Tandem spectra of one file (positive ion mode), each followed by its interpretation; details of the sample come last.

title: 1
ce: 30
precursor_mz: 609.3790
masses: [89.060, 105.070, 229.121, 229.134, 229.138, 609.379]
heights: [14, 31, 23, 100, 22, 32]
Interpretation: Fragments with one fitting formula: 105.070 C8H9+, 89.060 C4H9O2+.

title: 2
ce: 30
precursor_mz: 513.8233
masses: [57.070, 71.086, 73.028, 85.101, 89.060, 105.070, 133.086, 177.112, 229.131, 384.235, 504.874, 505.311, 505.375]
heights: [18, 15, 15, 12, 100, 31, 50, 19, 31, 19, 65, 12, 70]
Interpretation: Fragments with one fitting formula: 133.086 C6H13O3+, 105.070 C8H9+, 89.060 C4H9O2+, 85.101 C6H13+, 73.028 C3H5O2+, 71.086 C5H11+, 57.070 C4H9+. Possible markers: 133.086 (polyethylene glycol unit), 89.060 (polyethylene glycol unit).

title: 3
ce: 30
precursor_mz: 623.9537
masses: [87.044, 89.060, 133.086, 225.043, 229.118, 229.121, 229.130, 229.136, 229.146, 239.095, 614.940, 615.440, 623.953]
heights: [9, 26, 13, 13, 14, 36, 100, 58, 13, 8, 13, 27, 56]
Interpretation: Fragments with one fitting formula: 133.086 C6H13O3+, 89.060 C4H9O2+, 87.044 C4H7O2+. Possible markers: 89.060 (polyethylene glycol unit).
